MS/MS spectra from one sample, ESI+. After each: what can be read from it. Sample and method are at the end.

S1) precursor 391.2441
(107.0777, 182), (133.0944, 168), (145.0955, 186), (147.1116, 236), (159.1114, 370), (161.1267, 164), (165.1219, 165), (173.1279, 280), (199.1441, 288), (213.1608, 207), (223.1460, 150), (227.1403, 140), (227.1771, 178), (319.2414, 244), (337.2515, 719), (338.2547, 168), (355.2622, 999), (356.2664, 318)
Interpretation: Fragments with one fitting formula: 173.1279 C8H17N2O2+, 159.1114 C7H15N2O2+, 147.1116 C6H15N2O2+. Retention time: 354 s.

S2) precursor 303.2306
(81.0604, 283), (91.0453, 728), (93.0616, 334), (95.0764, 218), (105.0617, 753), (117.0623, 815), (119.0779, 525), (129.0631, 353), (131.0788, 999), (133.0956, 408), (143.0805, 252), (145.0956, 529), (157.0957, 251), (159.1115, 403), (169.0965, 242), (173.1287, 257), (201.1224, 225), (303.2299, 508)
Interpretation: Unknown. Retention time: 405 s.

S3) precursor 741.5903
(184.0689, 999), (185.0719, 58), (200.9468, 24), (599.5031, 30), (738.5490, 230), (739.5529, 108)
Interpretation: Ion formula probably C42H82N2O6P+. Another ion of the same compound would help confirm this. Retention time: 560 s.

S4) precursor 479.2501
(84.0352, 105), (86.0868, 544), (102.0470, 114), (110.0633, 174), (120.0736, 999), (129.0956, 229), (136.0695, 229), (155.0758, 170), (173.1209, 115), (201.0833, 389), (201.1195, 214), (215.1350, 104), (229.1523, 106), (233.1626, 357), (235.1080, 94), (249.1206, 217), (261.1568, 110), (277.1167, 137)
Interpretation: Composition C23H35N4O7+; not identified further. This scan alone may not settle the call. Much of the strong signal is not assigned to this ion. Retention time: 224 s.

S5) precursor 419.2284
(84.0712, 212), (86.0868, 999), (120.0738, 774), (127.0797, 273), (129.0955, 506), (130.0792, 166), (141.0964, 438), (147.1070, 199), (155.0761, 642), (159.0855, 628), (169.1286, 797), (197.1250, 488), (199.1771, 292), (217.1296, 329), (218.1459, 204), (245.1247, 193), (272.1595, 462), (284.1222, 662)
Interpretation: Ion formula probably C21H31N4O5+. This scan alone may not settle the call. Much of the strong signal is not assigned to this ion. Retention time: 224 s.

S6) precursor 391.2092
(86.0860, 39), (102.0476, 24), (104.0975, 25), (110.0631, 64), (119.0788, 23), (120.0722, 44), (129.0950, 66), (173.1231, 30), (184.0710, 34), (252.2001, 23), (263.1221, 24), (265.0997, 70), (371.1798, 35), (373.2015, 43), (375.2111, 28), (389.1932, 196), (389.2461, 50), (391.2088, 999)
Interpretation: Ion formula probably C20H32NaO6+. Retention time: 293 s.

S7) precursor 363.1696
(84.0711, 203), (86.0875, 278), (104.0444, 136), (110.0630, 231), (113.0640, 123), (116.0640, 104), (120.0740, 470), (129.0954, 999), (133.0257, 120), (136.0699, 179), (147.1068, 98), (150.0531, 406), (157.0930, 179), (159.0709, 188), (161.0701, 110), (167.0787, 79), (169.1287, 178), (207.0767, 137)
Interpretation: Composition C14H27N4O5S+; not identified further. This scan alone may not settle the call. Much of the strong signal is not assigned to this ion. Retention time: 194 s.

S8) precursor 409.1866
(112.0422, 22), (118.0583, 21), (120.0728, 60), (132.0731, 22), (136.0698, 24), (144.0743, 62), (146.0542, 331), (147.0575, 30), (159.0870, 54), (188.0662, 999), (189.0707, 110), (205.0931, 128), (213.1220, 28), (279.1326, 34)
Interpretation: [2M+H]+ of C11H12N2O2; best candidate, uncertain: Tryptophan, NC(Cc1c[nH]c2ccccc12)C(=O)O. Another ion of the same compound would help confirm this. Retention time: 162 s.
Assigned peaks: 188.0662 C6H10N3O4+ | 159.0870 C5H11N4O2+

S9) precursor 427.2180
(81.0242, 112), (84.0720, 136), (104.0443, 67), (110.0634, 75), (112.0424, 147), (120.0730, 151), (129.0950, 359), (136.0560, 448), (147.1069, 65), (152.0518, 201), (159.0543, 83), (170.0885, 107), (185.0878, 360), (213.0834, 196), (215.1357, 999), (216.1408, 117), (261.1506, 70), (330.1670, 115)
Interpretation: Ion formula probably C19H31N4O7+. This scan alone may not settle the call. Much of the strong signal is not assigned to this ion. Retention time: 178 s.

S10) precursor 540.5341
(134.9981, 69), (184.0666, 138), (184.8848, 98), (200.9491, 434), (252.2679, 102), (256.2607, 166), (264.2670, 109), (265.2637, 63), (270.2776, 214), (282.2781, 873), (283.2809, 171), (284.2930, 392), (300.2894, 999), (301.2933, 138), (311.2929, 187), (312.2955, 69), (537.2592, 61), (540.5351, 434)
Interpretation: C34H70NO3+; most likely C34H69NO3 as [M+H]+. No structure assigned. Retention time: 556 s.

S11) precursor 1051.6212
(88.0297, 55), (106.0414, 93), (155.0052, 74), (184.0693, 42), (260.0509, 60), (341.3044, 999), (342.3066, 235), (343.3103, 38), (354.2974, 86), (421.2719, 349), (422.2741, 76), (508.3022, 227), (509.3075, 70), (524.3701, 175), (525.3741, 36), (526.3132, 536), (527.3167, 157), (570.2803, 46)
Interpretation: Composition C48H97N2O18P2+; not identified further. Retention time: 441 s.

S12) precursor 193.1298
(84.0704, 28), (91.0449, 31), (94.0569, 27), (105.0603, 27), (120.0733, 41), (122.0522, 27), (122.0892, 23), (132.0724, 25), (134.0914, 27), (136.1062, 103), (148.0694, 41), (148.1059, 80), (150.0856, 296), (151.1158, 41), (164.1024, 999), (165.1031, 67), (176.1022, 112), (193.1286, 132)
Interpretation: Losses from the precursor: NH3 to 176.1022. Tentative formulas, best first: C6H17N4O3+ (score 0.45, explains 29%). Retention time: 244 s.

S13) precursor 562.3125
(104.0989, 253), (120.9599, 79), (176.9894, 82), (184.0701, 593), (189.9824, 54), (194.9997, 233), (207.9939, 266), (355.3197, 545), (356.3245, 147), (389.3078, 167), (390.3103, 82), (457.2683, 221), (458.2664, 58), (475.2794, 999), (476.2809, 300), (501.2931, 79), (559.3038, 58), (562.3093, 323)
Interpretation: Probably LPS 19:0, C25H50NO9P, as [M+Na]+. Another ion of the same compound would help confirm this. Retention time: 466 s.
Assigned peaks: 562.3093 C25H50NNaO9P+ (precursor) | 501.2931 C24H47NaO7P+ (loss of CH3NO2) | 475.2794 C24H44O7P+ (loss of CH6NNaO2) | 457.2683 C24H42O6P+ | 355.3197 C22H43O3+

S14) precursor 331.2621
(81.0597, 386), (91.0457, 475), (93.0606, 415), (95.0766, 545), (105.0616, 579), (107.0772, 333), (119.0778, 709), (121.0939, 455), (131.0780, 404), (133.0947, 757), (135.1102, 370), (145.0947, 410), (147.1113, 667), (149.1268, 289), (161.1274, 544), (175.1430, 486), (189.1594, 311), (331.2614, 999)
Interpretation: Ion formula probably C22H35O2+. This scan alone may not settle the call. Much of the strong signal is not assigned to this ion. Retention time: 488 s.

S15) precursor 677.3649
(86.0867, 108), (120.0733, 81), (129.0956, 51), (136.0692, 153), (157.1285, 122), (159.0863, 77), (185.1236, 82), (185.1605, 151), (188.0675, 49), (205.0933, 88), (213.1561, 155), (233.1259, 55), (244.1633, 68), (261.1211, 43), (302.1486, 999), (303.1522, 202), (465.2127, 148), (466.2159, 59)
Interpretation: C36H49N6O7+; most likely C36H48N6O7 as [M+H]+. No structure assigned. Retention time: 262 s.
Candidates for C36H48N6O7 [M+H]+, with the chance of each: CCC(C)C(N)C(=O)NC(C(=O)NC(Cc1ccc(O)cc1)C(=O)N1CCCC1C(=O)NC(Cc1c[nH]c2ccccc12)C(=O)O)C(C)C, p=20% | CCC(C)C(NC(=O)C(N)C(C)C)C(=O)NC(Cc1ccc(O)cc1)C(=O)N1CCCC1C(=O)NC(Cc1c[nH]c2ccccc12)C(=O)O (in silico), p=13% | none of these, p=67%
Assigned peaks: 465.2127 C27H31NO6+• | 302.1486 C16H20N3O3+ | 261.1211 C14H17N2O3+ | 244.1633 C11H22N3O3+ | 159.0863 C5H11N4O2+

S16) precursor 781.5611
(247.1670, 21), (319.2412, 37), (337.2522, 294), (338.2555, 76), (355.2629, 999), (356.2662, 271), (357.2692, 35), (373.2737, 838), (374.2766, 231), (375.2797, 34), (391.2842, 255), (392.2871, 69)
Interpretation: Ion formula probably C48H77O8+. Another ion of the same compound would help confirm this. Retention time: 358 s.

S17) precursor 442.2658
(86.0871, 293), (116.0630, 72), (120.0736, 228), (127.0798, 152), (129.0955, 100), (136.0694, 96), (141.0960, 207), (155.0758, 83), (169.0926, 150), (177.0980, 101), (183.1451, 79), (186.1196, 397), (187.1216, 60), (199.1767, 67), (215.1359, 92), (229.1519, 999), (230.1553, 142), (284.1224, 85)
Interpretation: Composition C20H36N5O6+; not identified further. This scan alone may not settle the call. Retention time: 224 s.

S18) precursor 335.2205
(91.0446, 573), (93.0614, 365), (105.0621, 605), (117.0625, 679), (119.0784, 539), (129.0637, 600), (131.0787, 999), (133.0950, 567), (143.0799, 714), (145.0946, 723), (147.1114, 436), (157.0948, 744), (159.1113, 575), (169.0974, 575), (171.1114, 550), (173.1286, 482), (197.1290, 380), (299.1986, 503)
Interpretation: Losses from the precursor: 2 H2O to 299.1986. Fragments with one fitting formula: 171.1114 C8H15N2O2+. Retention time: 312 s.

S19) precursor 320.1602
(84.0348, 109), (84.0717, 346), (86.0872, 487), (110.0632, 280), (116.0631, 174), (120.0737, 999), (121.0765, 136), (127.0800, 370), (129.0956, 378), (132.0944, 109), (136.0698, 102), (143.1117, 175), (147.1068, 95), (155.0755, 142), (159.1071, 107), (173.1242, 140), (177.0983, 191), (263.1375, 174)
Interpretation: Composition C16H22N3O4+; not identified further. This scan alone may not settle the call. Much of the strong signal is not assigned to this ion. Retention time: 216 s.

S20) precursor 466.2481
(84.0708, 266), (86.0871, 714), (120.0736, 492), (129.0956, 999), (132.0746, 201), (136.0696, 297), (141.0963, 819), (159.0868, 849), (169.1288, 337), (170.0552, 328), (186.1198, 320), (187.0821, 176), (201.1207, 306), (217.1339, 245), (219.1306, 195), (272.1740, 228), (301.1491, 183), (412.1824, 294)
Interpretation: Fragments with one fitting formula: 170.0552 C6H8N3O3+. Retention time: 227 s.

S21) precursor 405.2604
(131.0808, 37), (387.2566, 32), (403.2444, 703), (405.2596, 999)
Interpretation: Ion formula probably C22H38NaO5+. This scan alone may not settle the call. Retention time: 347 s.

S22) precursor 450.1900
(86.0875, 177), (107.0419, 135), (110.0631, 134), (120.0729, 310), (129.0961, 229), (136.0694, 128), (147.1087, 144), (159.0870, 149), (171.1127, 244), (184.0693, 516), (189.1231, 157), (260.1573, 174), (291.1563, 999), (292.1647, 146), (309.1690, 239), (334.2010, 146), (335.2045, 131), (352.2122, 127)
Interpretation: Losses from the precursor: H3PO4 to 352.2122, C2H8NO4P to 309.1690. Retention time: 275 s.

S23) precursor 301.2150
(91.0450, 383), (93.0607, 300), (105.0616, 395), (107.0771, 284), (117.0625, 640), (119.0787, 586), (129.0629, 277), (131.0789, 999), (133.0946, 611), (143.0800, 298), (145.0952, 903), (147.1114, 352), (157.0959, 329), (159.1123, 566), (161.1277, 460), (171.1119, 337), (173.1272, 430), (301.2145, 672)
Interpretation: Unknown. Retention time: 394 s.

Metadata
Organism: Kyphosus vaigiensis
Acquired on: maXis
Preparation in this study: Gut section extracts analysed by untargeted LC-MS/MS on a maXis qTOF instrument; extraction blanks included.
Material: stomach
Setting: farmed
Treatment: Gracilaria diet
Dataset: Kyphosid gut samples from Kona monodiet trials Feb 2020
